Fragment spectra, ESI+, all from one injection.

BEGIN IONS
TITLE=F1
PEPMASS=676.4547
184.0727 33 C5H15NO4P+
676.4537 100 C35H67NO9P+ (precursor)
END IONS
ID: C35H67NO9P+; most likely C35H66NO9P as [M+H]+. No structure assigned. RT = 2.6 min

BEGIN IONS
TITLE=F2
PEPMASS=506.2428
147.0209 10 C5H8O3P+
321.0300 39 C11H15O7P2+
335.1776 6 C19H28O3P+
377.0929 100 C15H23O7P2+
433.1548 66 C19H31O7P2+ loss of C4H11N
489.2172 73 C23H39O7P2+ loss of NH3
506.2422 14 C23H42NO7P2+ (precursor)
END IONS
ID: C23H42NO7P2+; most likely C23H38O7P2 as [M+NH4]+. No structure assigned. RT = 2.2 min.
Chance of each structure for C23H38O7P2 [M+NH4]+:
CC(C)(C)c1cc(C(C)(C)C)c(OP2OCC3(CO2)COP(=O)(O)OC3)c(C(C)(C)C)c1 (in silico) (18%)
something else (82%)

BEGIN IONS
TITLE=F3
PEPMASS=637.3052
337.0238 7 C11H15O8P2+
393.0857 7 C15H23O8P2+
469.1165 4 C21H27O8P2+
525.1808 22 C25H35O8P2+
581.2434 69 C29H43O8P2+ loss of C4H8
637.3052 100 C33H51O8P2+ (precursor)
END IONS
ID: Tentative composition C33H51O8P2+. Another ion of the same compound would help confirm this. RT = 2.6 min

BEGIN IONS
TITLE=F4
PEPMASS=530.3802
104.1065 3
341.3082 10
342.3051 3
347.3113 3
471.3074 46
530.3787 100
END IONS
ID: Neutral losses: C3H9N to 471.3074. By mass alone: 104.1065 C5H14NO+. RT = 2.3 min

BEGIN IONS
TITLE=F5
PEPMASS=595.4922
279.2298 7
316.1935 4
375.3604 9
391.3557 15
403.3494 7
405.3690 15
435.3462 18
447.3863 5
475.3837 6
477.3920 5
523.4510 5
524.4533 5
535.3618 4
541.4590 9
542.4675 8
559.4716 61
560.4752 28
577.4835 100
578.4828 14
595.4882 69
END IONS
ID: Neutral losses: H2O to 577.4835, 2 H2O to 559.4716. RT = 2.3 min

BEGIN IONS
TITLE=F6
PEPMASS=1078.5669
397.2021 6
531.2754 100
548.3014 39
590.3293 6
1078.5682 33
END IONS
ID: Tentative composition C66H80NO12+. Another ion of the same compound would help confirm this. Much of the strong signal is not assigned to this ion. RT = 2.2 min

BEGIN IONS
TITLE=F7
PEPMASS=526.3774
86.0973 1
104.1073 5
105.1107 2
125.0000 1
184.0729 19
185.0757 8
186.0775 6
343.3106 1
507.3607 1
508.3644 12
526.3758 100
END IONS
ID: Tentative composition C26H55NO7P+. The selected precursor is its M+2 isotope peak. RT = 2.4 min

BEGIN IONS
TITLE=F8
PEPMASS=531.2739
117.0714 2
119.0855 46 C9H11+
133.0628 9
235.1457 3
263.1285 5 C15H19O4+
289.1498 2
307.1184 5 C16H19O6+
342.3156 3
395.1768 3
397.1981 11 C31H25+
411.1808 3 C24H27O6+
471.3002 3
472.3138 8
531.2746 100 C33H39O6+ (precursor)
END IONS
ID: Tentative composition C33H39O6+. Another ion of the same compound would help confirm this. RT = 2.3 min

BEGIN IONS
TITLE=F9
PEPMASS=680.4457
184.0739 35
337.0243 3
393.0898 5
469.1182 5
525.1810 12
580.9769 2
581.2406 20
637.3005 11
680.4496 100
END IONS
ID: Tentative composition C34H67NO10P+. RT = 2.6 min

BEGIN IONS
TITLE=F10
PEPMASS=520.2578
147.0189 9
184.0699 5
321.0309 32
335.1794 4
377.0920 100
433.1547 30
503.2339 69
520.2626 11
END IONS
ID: Candidate ion formulas, none certain: C29H38F3NO2P+ 0.14. Neutral losses: NH3 to 503.2339. RT = 2.6 min

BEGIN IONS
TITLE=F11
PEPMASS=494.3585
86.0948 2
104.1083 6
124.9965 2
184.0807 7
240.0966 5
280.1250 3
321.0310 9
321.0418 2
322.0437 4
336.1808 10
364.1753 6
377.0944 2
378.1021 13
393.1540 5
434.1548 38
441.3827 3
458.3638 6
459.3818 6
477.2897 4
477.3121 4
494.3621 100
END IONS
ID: Tentative composition C25H53NO6P+. This scan alone may not settle the call. RT = 2.2 min

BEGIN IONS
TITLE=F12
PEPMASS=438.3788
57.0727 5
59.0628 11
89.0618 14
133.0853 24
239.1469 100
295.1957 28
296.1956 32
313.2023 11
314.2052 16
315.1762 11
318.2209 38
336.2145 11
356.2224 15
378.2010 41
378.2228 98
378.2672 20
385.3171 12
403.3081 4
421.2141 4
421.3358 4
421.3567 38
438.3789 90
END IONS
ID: The ion is C23H52NO6+. This scan alone may not settle the call. RT = 2.2 min

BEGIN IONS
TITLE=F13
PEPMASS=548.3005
119.0859 55 C9H11+
133.0648 12 C9H9O+
263.1281 20 C15H19O4+
307.1175 6 C16H19O6+
397.2023 17 C24H29O5+
411.1810 10 C24H27O6+
531.2741 100 C33H39O6+ loss of NH3
548.3016 19 C33H42NO6+ (precursor)
END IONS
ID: C33H42NO6+; most likely C33H38O6 as [M+NH4]+. No structure assigned. RT = 2.1 min

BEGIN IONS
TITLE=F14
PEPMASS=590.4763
59.0640 8
88.1123 12
219.1736 12 C15H23O+
277.2116 4
279.2343 11
383.3325 5 C27H43O+
385.3531 11
399.3286 5 C27H43O2+
399.3698 6
401.3448 7
411.3403 8
449.3286 4 C27H45O5+
455.3528 4
459.3429 5
459.3556 5
473.3485 11 C29H47NO4+•
519.4368 9
537.4218 10
537.4468 8
555.4417 46 C36H59O4+ loss of H2O + NH3
573.4524 100 C36H61O5+ loss of NH3
END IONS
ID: Tentative composition C36H64NO5+. RT = 2.6 min

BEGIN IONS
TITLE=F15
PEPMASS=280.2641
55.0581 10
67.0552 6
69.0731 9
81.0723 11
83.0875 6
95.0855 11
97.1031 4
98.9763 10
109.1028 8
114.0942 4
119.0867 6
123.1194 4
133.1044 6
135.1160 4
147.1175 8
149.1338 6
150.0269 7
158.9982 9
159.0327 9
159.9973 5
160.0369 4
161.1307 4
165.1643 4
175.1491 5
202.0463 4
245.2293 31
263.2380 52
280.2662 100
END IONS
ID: Neutral losses: NH3 to 263.2380, H2O + NH3 to 245.2293. By mass alone: 165.1643 C12H21+, 95.0855 C7H11+, 67.0552 C5H7+. RT = 2.2 min

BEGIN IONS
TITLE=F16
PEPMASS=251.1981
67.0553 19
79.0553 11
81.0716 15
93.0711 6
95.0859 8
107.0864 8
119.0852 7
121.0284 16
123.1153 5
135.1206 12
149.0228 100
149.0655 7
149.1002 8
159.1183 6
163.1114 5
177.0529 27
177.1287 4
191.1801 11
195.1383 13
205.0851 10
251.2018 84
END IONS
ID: Tentative composition C16H27O2+. RT = 2.3 min

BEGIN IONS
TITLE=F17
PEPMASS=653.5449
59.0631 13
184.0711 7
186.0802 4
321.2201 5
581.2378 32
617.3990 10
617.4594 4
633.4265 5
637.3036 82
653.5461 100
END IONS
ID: Tentative composition C38H73N2O6+. Another ion of the same compound would help confirm this. RT = 2.6 min

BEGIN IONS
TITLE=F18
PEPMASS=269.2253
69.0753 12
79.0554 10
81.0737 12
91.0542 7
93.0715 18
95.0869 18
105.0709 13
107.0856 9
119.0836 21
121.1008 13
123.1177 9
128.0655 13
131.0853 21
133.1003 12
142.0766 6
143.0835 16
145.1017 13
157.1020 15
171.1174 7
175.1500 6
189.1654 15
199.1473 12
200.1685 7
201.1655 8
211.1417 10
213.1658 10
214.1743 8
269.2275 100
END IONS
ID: The ion is C20H29+. RT = 2.6 min

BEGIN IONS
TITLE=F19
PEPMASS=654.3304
393.0869 5 C15H23O8P2+
525.1803 14 C25H35O8P2+
581.2421 39 C29H43O8P2+ loss of C4H11N
637.3041 100 C33H51O8P2+ loss of NH3
654.3311 13 C33H54NO8P2+ (precursor)
END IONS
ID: Tentatively CC(C)(C)c1ccc(OP2(=O)OCC3(CO2)COP(=O)(Oc2ccc(C(C)(C)C)cc2C(C)(C)C)OC3)c(C(C)(C)C)c1 (C33H50O8P2, [M+NH4]+). RT = 2.6 min.
Chance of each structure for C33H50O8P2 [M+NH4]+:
CC(C)(C)c1ccc(OP2(=O)OCC3(CO2)COP(=O)(Oc2ccc(C(C)(C)C)cc2C(C)(C)C)OC3)c(C(C)(C)C)c1 (63%)
something else (37%)

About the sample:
Source: Homo sapiens
Study design: Plasma lipidomics of patients with metabolic syndrome across several clinic visits, compared with control subjects. Pooled plasma, experiment pools and lipid standards serve as quality controls.
Material: plasma
Time: visit 1
Clinical group: metabolic syndrome
Title: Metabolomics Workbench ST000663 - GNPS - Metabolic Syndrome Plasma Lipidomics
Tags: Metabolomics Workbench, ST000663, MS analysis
